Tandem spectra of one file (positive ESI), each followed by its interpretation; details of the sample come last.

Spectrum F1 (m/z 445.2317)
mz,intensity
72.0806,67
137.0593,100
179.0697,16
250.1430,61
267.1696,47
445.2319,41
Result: [M+H]+ of C24H32N2O6; best candidate, uncertain: JBIR-94, COc1cc(CCC(=O)NCCCCNC(=O)CCc2ccc(O)c(OC)c2)ccc1O. Class: Phenols. RT = 146 s.
Candidates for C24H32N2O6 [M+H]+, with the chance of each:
JBIR-94, COc1cc(CCC(=O)NCCCCNC(=O)CCc2ccc(O)c(OC)c2)ccc1O 0.69
none of these 0.31
Assigned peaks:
445.2319: C24H33N2O6+ (precursor)
267.1696: C14H23N2O3+
250.1430: C14H20NO3+
179.0697: C10H11O3+
137.0593: C8H9O2+
72.0806: C4H10N+

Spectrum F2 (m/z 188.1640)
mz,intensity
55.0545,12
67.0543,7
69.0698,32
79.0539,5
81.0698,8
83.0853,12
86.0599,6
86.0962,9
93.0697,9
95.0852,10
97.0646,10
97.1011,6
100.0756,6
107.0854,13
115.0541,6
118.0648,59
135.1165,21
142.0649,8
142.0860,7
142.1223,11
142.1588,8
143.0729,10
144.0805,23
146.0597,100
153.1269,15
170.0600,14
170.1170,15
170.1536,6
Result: Composition C10H22NO2+; not identified further. Much of the strong signal is not assigned to this ion. RT = 145 s

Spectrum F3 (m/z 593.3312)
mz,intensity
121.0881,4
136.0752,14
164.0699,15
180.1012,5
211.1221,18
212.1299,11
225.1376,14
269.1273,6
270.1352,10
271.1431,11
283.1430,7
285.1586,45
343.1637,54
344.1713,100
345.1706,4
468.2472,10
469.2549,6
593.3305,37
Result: C33H45N4O6+; most likely C33H44N4O6 as [M+H]+. No structure assigned. Class: Tetrapyrroles and derivatives. RT = 147 s.
Candidates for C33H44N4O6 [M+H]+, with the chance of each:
CCC1=C(C)C(CC2=NC(=Cc3[nH]c(CC4NC(=O)C(C)C4CC)c(C)c3CCC(=O)O)C(CCC(=O)O)=C2C)NC1=O (in silico) 0.17
none of these 0.83
Assigned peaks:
593.3305: C33H45N4O6+ (precursor)
468.2472: C26H34N3O5+
344.1713: C19H24N2O4+•
343.1637: C19H23N2O4+
285.1586: C17H21N2O2+
283.1430: C17H19N2O2+
271.1431: C16H19N2O2+
269.1273: C16H17N2O2+
225.1376: C15H17N2+
212.1299: C14H16N2+•
211.1221: C14H15N2+
180.1012: C10H14NO2+
164.0699: C9H10NO2+
136.0752: C8H10NO+

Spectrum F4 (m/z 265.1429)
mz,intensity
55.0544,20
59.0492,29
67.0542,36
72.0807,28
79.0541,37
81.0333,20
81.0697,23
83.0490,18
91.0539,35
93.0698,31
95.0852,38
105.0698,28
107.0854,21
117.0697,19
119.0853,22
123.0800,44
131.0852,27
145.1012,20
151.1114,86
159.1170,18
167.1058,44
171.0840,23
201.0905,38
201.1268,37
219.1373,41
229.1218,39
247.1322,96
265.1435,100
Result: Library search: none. No formula scored well. Losses from the precursor: H2O to 247.1322, 2 H2O to 229.1218, CH2O2 to 219.1373, CH2O2 + H2O to 201.1268. By mass alone: 151.1114 C10H15O+, 145.1012 C11H13+, 131.0852 C10H11+, 123.0800 C8H11O+, 119.0853 C9H11+, 117.0697 C9H9+, 107.0854 C8H11+, 105.0698 C8H9+, 95.0852 C7H11+, 93.0698 C7H9+, 91.0539 C7H7+, 83.0490 C5H7O+, 81.0697 C6H9+, 81.0333 C5H5O+, 79.0541 C6H7+, 72.0807 C4H10N+, 67.0542 C5H7+, 59.0492 C3H7O+, 55.0544 C4H7+. Commonly read as 91.0539 (benzyl or tropylium), though other structures fit. RT = 147 s

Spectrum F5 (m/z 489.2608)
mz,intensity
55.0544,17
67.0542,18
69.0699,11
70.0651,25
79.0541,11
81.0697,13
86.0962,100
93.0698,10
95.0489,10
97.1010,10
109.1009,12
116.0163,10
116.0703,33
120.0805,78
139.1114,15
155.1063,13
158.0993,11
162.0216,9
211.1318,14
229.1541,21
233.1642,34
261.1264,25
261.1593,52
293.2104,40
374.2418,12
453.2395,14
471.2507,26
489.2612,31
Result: Ion formula probably C23H41N2O7S+. This ion alone may not settle the call. RT = 149 s.
Assigned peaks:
489.2612: C23H41N2O7S+ (precursor)
471.2507: C23H39N2O6S+
453.2395: C23H37N2O5S+
293.2104: C18H29O3+
261.1593: C15H21N2O2+
233.1642: C14H21N2O+
229.1541: C11H21N2O3+
211.1318: C12H19O3+
162.0216: C5H8NO3S+
158.0993: C8H16NS+
155.1063: C9H15O2+
139.1114: C9H15O+
120.0805: C8H10N+
116.0703: C5H10NO2+
116.0163: C4H6NOS+
109.1009: C8H13+
97.1010: C7H13+
95.0489: C6H7O+
93.0698: C7H9+
86.0962: C5H12N+
81.0697: C6H9+
79.0541: C6H7+
70.0651: C4H8N+
69.0699: C5H9+
67.0542: C5H7+
55.0544: C4H7+

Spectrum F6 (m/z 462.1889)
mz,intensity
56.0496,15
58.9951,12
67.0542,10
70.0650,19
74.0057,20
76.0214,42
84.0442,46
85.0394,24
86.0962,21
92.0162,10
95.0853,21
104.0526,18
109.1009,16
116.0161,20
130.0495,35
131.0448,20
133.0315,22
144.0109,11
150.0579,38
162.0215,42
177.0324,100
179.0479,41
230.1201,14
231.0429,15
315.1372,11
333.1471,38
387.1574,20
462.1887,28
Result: C19H32N3O8S+; most likely C19H31N3O8S as [M+H]+. No structure assigned. Class: Carboxylic acids and derivatives. RT = 144 s.
Candidates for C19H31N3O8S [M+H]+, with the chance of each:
CCCCCC1OC(=O)CC1SCC(NC(=O)CCC(N)C(=O)O)C(=O)NCC(=O)O (in silico) 0.08
CCCCC=CC(CC(=O)O)SCC(NC(=O)CCC(N)C(=O)O)C(=O)NCC(=O)O (in silico) 0.03
none of these 0.89
Assigned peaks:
462.1887: C19H32N3O8S+ (precursor)
387.1574: C17H27N2O6S+
333.1471: C14H25N2O5S+
315.1372: C14H23N2O4S+
230.1201: C11H20NO2S+
162.0215: C5H8NO3S+
150.0579: C5H12NO2S+
144.0109: C5H6NO2S+
133.0315: C5H9O2S+
131.0448: C4H7N2O3+
130.0495: C5H8NO3+
116.0161: C4H6NOS+
109.1009: C8H13+
104.0526: C4H10NS+
95.0853: C7H11+
92.0162: C2H6NOS+
86.0962: C5H12N+
85.0394: C3H5N2O+
84.0442: C4H6NO+
76.0214: C2H6NS+
74.0057: C2H4NS+
70.0650: C4H8N+
67.0542: C5H7+
58.9951: C2H3S+
56.0496: C3H6N+

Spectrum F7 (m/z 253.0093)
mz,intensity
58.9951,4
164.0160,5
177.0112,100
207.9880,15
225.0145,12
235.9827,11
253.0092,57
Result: [M+H]+ of C10H8N2O2S2; best candidate, uncertain: Oc1ccc2nc(C3=NC(O)CS3)sc2c1. Class: Benzothiazoles. RT = 144 s.
Candidates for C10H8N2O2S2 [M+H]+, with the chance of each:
Oc1ccc2nc(C3=NC(O)CS3)sc2c1 0.63
Oc1cccc2sc(C3=NC(O)CS3)nc12 (in silico) 0.03
none of these 0.34
Assigned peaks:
253.0092: C10H9N2O2S2+ (precursor)
235.9827: C10H6NO2S2+
225.0145: C9H9N2OS2+
207.9880: C9H6NOS2+
177.0112: C8H5N2OS+
164.0160: C8H6NOS+
58.9951: C2H3S+

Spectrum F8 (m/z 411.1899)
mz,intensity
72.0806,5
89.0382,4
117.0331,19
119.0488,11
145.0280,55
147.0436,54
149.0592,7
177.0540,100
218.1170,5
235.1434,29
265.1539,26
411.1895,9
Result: Likely COc1cc(C=CC(=O)NCCCCNC(=O)C=Cc2ccc(O)cc2)ccc1O (C23H26N2O5, [M+H]+). Class: Cinnamic acids and derivatives. RT = 149 s.
Candidates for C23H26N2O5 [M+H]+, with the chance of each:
COc1cc(C=CC(=O)NCCCCNC(=O)C=Cc2ccc(O)cc2)ccc1O 0.73
Coumaroyl feruloylputrescine, COc1cc(C=CC(=O)N(CCCCN)C(=O)C=Cc2ccc(O)cc2)ccc1O 0.04
none of these 0.23
Assigned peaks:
411.1895: C23H27N2O5+ (precursor)
265.1539: C14H21N2O3+
235.1434: C13H19N2O2+ (piece *NCCCCNC(=O)C=Cc1ccc(O)cc1)
218.1170: C13H16NO2+ (piece *CCCCNC(=O)C=Cc1ccc(O)cc1)
177.0540: C10H9O3+ feruloyl acylium
149.0592: C9H9O2+
147.0436: C9H7O2+ coumaroyl acylium
145.0280: C9H5O2+
119.0488: C8H7O+ (piece *C=Cc1ccc(O)cc1)
117.0331: C8H5O+
89.0382: C7H5+
72.0806: C4H10N+

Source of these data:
Sample origin: Mus musculus
Mass spectrometer: Q Exactive
Study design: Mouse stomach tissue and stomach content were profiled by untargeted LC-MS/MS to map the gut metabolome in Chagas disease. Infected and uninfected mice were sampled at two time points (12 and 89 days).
Time: 12 days
Stomach position: right
Method: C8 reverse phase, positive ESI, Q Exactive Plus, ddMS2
Material: stomach tissue
Health: Chagas disease (infected)
Title: Mice GIMap Stomach Positive
